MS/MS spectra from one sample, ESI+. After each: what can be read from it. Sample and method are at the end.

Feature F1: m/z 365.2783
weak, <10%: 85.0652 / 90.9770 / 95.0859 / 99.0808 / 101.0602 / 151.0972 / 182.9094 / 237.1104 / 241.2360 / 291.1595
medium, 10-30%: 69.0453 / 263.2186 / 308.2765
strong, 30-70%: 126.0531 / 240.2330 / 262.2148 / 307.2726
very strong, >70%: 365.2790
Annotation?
Likely Lauramidopropyl betaine, CCCCCCCCCCCC(=O)NCCC[N+](C)(C)CC(=O)[O-] or a close isomer (C19H38N2O3, [M+Na]+). Confidence 0.81. RT 4.3 min.
Fragment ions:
- 69.0453 C3H5N2+
- 85.0652 C5H9O+
- 95.0859 C7H11+
- 99.0808 C6H11O+
- 101.0602 C5H9O2+
- 126.0531 C4H9NNaO2+
- 240.2330 C15H30NO+
- 262.2148 C15H29NNaO+
- 307.2726 C17H36N2NaO+
- 365.2790 C19H38N2NaO3+ (precursor)
Structure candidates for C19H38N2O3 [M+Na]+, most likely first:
- 81% Lauramidopropyl betaine, CCCCCCCCCCCC(=O)NCCC[N+](C)(C)CC(=O)[O-]
- 19% something else

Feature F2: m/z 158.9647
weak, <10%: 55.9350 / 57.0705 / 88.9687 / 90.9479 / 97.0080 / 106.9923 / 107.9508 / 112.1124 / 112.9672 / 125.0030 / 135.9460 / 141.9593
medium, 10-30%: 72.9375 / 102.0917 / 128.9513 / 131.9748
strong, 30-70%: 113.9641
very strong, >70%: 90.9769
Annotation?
Likely inorganic or metal-containing ion. A better scan would help confirm this. Confidence 0.78. RT 4.3 min.

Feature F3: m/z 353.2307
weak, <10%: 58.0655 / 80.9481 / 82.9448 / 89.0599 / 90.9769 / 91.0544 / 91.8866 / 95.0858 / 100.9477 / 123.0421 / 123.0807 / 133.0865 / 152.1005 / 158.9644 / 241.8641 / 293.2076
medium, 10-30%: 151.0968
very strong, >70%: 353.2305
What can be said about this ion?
Best ion formula, uncertain: C18H34NaO5+. A better scan would help confirm this. Confidence 0.88. RT 4.3 min.
Fragment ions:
- 91.0544 C7H7+
- 95.0858 C7H11+
- 123.0421 C5H8NaO2+
- 123.0807 C8H11O+
- 151.0968 C6H15O4+
- 353.2305 C18H34NaO5+ (precursor)

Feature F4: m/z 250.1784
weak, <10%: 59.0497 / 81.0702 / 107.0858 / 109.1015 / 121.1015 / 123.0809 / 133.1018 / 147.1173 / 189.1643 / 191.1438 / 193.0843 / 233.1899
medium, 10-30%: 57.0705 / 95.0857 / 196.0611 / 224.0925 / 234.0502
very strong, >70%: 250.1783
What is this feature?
The ion is C13H25NNaO2+. This ion alone may not settle the call. Confidence 0.97. RT 4.3 min.
Fragment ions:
- 57.0705 C4H9+
- 59.0497 C3H7O+
- 81.0702 C6H9+
- 95.0857 C7H11+
- 107.0858 C8H11+
- 109.1015 C8H13+
- 121.1015 C9H13+
- 123.0809 C8H11O+
- 133.1018 C10H13+
- 147.1173 C11H15+
- 191.1438 C13H19O+
- 250.1783 C13H25NNaO2+ (precursor)

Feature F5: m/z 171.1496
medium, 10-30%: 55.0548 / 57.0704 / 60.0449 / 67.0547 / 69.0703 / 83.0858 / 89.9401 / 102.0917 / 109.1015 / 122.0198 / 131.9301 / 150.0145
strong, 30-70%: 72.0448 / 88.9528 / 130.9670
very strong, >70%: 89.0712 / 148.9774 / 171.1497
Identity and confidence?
Tentatively 3-Cyclohexyl-1,1-dimethylurea, CN(C)C(=O)NC1CCCCC1 or a related isomer (C9H18N2O, [M+H]+). Confidence 0.62. RT 4.3 min.
Fragment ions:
- 55.0548 C4H7+
- 57.0704 C4H9+
- 60.0449 C2H6NO+
- 67.0547 C5H7+
- 69.0703 C5H9+
- 72.0448 C3H6NO+
- 83.0858 C6H11+
- 89.0712 C3H9N2O+
- 102.0917 C5H12NO+
- 109.1015 C8H13+
- 171.1497 C9H19N2O+ (precursor)
Structure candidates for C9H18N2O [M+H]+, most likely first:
- 48% 3-Cyclohexyl-1,1-dimethylurea, CN(C)C(=O)NC1CCCCC1
- 52% something else

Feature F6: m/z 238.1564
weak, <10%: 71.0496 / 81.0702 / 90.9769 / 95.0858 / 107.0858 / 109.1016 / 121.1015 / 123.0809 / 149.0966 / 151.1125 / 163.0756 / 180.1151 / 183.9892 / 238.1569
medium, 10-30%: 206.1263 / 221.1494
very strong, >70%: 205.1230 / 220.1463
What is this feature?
Neutral losses: H2O to 220.1463. Low-mass fragments fit 123.0809 C8H11O+. Formula candidates: C10H25NO3P+ 0.62. If right, neutral C10H24NO3P, [M+H]+. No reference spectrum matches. RT 4.3 min.

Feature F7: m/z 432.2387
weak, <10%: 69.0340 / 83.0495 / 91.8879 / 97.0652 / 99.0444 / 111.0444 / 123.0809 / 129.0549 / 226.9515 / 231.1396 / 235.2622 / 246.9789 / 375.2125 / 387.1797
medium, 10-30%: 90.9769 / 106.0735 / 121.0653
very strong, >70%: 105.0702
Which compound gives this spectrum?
C24H34NO6+; most likely C24H30O6 as [M+NH4]+. No structure assigned. Confidence 0.71. RT 4.4 min.
Fragment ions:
- 69.0340 C4H5O+
- 83.0495 C5H7O+
- 97.0652 C6H9O+
- 99.0444 C5H7O2+
- 105.0702 C8H9+
- 111.0444 C6H7O2+
- 121.0653 C8H9O+
- 123.0809 C8H11O+
- 129.0549 C6H9O3+
- 231.1396 C15H19O2+
- 387.1797 C22H27O6+
Structure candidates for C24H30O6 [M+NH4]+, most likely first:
- 9% Cc1ccc(C2OC3COC(c4ccc(C(C)C)cc4)OC3C(C(O)CO)O2)cc1 (in silico)
- 3% Cc1ccc(C2OCC3OC(c4ccc(C(C)C)cc4)OC(C(O)CO)C3O2)cc1 (in silico)
- 88% something else

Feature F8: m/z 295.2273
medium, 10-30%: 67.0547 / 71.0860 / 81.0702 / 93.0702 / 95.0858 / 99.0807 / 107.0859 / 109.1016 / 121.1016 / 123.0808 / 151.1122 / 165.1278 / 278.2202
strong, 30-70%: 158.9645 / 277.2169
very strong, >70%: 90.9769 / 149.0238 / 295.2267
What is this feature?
C18H31O3+; most likely C18H30O3 as [M+H]+. No structure assigned. Confidence 0.74. RT 4.5 min.
Fragment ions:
- 67.0547 C5H7+
- 71.0860 C5H11+
- 81.0702 C6H9+
- 93.0702 C7H9+
- 95.0858 C7H11+
- 99.0807 C6H11O+
- 107.0859 C8H11+
- 109.1016 C8H13+
- 121.1016 C9H13+
- 123.0808 C8H11O+
- 151.1122 C10H15O+
- 165.1278 C11H17O+
- 277.2169 C18H29O2+
- 295.2267 C18H31O3+ (precursor)

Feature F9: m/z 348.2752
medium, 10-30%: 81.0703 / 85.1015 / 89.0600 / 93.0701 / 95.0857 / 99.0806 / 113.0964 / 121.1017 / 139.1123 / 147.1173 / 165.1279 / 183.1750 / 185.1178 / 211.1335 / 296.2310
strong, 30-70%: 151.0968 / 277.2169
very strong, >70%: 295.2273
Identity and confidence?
A weak lead: FA 18:1;O3, C18H34O5, [M+NH4]+. Confidence 0.56. RT 4.5 min.
Fragment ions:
- 81.0703 C6H9+
- 85.1015 C6H13+
- 93.0701 C7H9+
- 95.0857 C7H11+
- 99.0806 C6H11O+
- 113.0964 C7H13O+
- 121.1017 C9H13+
- 139.1123 C9H15O+
- 147.1173 C11H15+
- 151.0968 C6H15O4+
- 165.1279 C11H17O+
- 183.1750 C12H23O+
- 185.1178 C10H17O3+
- 277.2169 C18H29O2+
- 295.2273 C18H31O3+

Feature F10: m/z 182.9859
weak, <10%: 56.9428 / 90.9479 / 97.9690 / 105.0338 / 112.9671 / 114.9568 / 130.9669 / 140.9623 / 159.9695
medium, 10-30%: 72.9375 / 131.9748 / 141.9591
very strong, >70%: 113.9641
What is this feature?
Likely inorganic or metal-containing ion. Confidence 0.80. RT 4.5 min.

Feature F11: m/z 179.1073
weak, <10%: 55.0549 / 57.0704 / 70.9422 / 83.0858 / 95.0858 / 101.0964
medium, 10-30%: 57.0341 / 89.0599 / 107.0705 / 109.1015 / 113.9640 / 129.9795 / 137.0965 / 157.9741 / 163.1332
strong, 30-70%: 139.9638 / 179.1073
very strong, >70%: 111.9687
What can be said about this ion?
Best ion formula, uncertain: C11H15O2+. Much of the strong signal is not assigned to this ion. RT 4.5 min.

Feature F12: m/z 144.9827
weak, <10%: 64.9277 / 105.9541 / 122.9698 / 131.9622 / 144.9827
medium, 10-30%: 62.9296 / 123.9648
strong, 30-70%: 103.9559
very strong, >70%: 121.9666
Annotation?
Likely inorganic or metal-containing ion. Confidence 0.80. RT 4.5 min.

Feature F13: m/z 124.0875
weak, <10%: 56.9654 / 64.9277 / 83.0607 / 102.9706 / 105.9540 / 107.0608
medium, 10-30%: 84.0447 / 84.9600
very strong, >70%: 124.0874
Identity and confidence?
Best ion formula, uncertain: C6H10N3+. RT 4.5 min.

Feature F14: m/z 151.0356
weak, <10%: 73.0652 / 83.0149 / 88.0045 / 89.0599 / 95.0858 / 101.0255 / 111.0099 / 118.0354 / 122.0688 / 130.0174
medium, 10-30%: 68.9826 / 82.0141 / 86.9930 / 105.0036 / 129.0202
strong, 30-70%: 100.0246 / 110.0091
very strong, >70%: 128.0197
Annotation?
Reads as magnesium adduct ion (MgC5H7N2O2+). Confidence 0.79. RT 4.5 min.

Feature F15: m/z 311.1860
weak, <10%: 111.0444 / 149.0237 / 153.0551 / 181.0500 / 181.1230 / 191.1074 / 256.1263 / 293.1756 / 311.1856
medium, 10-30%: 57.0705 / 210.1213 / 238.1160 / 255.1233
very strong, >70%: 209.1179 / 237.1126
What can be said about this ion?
C17H27O5+; most likely C17H26O5 as [M+H]+. No structure assigned. Confidence 0.82. RT 4.6 min.
Fragment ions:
- 57.0705 C4H9+
- 111.0444 C6H7O2+
- 153.0551 C8H9O3+
- 181.0500 C9H9O4+
- 209.1179 C12H17O3+
- 237.1126 C13H17O4+
- 255.1233 C13H19O5+
- 293.1756 C17H25O4+
- 311.1856 C17H27O5+ (precursor)

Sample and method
Mass spectrometer: Q Exactive
Sample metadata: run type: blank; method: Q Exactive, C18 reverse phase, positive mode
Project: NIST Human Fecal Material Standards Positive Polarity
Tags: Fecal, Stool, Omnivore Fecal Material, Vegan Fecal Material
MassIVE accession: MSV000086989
